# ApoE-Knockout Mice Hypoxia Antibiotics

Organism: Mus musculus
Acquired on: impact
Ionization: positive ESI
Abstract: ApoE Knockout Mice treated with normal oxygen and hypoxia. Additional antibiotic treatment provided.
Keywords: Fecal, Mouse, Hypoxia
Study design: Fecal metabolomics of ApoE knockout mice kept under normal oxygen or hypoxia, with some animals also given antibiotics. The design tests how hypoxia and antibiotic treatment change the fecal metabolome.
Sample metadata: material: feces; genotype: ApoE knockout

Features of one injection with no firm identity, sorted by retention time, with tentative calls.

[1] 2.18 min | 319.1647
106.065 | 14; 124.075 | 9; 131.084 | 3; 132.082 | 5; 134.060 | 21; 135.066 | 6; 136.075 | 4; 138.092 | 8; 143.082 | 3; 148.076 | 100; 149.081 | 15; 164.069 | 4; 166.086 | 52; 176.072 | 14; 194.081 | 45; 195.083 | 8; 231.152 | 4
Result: C17H23N2O4+; most likely C17H22N2O4 as [M+H]+. No structure assigned.
Assigned peaks: 106.065 C7H8N+ | 124.075 C7H10NO+ | 132.082 C9H10N+ | 134.060 C8H8NO+ | 138.092 C8H12NO+ | 148.076 C9H10NO+ | 166.086 C9H12NO2+ | 176.072 C10H10NO2+ | 194.081 C10H12NO3+

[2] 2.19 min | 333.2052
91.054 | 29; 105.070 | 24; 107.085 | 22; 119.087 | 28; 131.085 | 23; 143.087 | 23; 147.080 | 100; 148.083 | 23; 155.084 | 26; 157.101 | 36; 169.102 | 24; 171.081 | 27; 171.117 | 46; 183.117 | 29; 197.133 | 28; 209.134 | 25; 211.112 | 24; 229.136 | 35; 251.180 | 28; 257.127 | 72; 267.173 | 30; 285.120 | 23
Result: C20H29O4+; most likely C20H28O4 as [M+H]+. No structure assigned.
Ranked candidates for C20H28O4 [M+H]+: 0.06 Epispongiadiol, CC12CCC3C(C)(CO)C(O)C(=O)CC3(C)C1CCc1cocc12 | 0.05 C=C1C(=O)C23CCC4C(C)(C(=O)O)CCCC4(C)C2C(O)CC1C3 | 0.89 something else
Assigned peaks: 91.054 C7H7+ | 105.070 C8H9+ | 107.085 C8H11+ | 119.087 C9H11+ | 131.085 C10H11+ | 147.080 C10H11O+ | 157.101 C12H13+ | 169.102 C13H13+ | 171.081 C12H11O+ | 171.117 C13H15+ | 183.117 C14H15+ | 197.133 C15H17+ | 251.180 C19H23+ | 267.173 C19H23O+

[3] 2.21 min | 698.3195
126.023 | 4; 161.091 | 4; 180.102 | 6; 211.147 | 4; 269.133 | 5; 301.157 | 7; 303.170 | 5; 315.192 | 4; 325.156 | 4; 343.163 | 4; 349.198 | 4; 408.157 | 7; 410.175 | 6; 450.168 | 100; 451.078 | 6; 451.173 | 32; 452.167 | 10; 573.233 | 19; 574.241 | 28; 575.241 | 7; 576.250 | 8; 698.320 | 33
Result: C35H48N5O8S+; most likely C35H47N5O8S as [M+H]+. No structure assigned.
Ranked candidates for C35H47N5O8S [M+H]+: 0.15 C=CC1=C(C)C(Cc2[nH]c(Cc3[nH]c(CC4NC(=O)C(CC)=C4C)c(C)c3CCC(=O)O)c(CCC(=O)NCCS(=O)(=O)O)c2C)NC1=O (in silico) | 0.85 something else
Assigned peaks: 180.102 C10H14NO2+ | 211.147 C16H19+ | 303.170 C17H23N2O3+ | 315.192 C15H27N2O5+ | 698.320 precursor

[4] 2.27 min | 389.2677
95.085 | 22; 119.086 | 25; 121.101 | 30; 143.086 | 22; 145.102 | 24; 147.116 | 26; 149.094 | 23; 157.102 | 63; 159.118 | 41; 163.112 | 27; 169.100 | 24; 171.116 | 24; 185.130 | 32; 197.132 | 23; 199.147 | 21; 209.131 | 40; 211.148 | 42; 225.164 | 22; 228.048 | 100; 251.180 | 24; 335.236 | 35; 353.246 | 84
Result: The ion is C24H37O4+. Likely class: Steroids and steroid derivatives.
Assigned peaks: 95.085 C7H11+ | 119.086 C9H11+ | 121.101 C9H13+ | 143.086 C11H11+ | 145.102 C11H13+ | 147.116 C11H15+ | 157.102 C12H13+ | 163.112 C11H15O+ | 171.116 C13H15+ | 197.132 C15H17+ | 199.147 C15H19+ | 211.148 C16H19+ | 225.164 C17H21+ | 335.236 C24H31O+ | 353.246 C24H33O2+

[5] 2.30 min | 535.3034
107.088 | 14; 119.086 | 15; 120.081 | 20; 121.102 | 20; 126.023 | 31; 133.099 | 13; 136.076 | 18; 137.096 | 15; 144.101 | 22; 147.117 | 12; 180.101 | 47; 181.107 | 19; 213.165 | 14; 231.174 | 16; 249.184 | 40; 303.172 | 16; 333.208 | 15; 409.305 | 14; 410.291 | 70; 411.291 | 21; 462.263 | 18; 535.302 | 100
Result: Ion formula probably C25H47N2O8S+. This scan alone may not settle the call.
Ranked candidates for C25H46N2O8S [M+H]+: 0.13 C[N+](C)(C)CC(CC(=O)[O-])OC(=O)CCCCCCCC=CCCCCCC(=O)NCCS(=O)(=O)O (in silico) | 0.87 something else
Assigned peaks: 119.086 C9H11+ | 120.081 C8H10N+ | 121.102 C9H13+ | 126.023 C2H8NO3S+ | 136.076 C8H10NO+ | 137.096 C9H13O+ | 144.101 C7H14NO2+ | 147.117 C11H15+ | 180.101 C10H14NO2+ | 213.165 C16H21+ | 231.174 C16H23O+ | 249.184 C16H25O2+ | 303.172 C14H27N2O3S+ | 333.208 C17H33O4S+ | 409.305 C23H41N2O4+ | 535.302 precursor

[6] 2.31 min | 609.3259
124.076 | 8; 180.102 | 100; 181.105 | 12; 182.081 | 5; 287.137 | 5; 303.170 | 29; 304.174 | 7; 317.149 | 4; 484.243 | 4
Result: C33H45N4O7+; most likely C33H44N4O7 as [M+H]+. No structure assigned. Likely class: Tetrapyrroles and derivatives.
Ranked candidates for C33H44N4O7 [M+H]+: 0.30 CCC1=C(C)C(Cc2[nH]c(Cc3[nH]c(CC4NC(=O)C(C)=C4CCO)c(C)c3CCC(=O)O)c(CCC(=O)O)c2C)NC1=O | 0.04 CC=C1C(=O)NC(Cc2[nH]c(Cc3[nH]c(=CC4NC(=O)C(C)C4CC)c(=CO)c3CCC(=O)O)c(CCC(=O)O)c2C)C1C | 0.04 CCC1C(=O)NC(Cc2[nH]c(Cc3[nH]c(C=C4NC(=O)C(C)C4CC)c(C)c3CCC(=O)O)c(CCC(=O)O)c2C)C1=CO | 0.62 something else
Assigned peaks: 124.076 C7H10NO+ | 180.102 C10H14NO2+ | 182.081 C9H12NO3+ | 303.170 C17H23N2O3+ | 317.149 C17H21N2O4+ | 484.243 C26H34N3O6+

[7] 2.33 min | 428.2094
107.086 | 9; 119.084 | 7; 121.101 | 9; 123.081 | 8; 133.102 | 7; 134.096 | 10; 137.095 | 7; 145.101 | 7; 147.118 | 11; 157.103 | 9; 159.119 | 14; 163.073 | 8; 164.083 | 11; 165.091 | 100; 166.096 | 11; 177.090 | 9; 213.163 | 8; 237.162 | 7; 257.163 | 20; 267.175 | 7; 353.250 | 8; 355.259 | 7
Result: C21H34NO6S+; most likely C21H33NO6S as [M+H]+. No structure assigned.
Ranked candidates for C21H33NO6S [M+H]+: 0.12 Cc1c(C)c2c(c(C)c1O)CCC(C)(CCCC(C)C(=O)NCCS(=O)(=O)O)O2 (in silico) | 0.88 something else
Assigned peaks: 107.086 C8H11+ | 121.101 C9H13+ | 123.081 C8H11O+ | 133.102 C10H13+ | 134.096 C9H12N+ | 145.101 C11H13+ | 147.118 C11H15+ | 165.091 C10H13O2+ | 177.090 C11H13O2+ | 213.163 C16H21+ | 237.162 C18H21+ | 267.175 C19H23O+

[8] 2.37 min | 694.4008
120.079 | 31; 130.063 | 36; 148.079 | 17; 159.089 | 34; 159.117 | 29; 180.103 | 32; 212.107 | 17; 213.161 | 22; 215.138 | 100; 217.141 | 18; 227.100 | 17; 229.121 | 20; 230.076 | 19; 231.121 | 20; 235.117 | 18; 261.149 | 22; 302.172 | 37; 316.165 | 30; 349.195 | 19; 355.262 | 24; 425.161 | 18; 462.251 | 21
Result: Fragments with one fitting formula: 159.117 C12H15+.
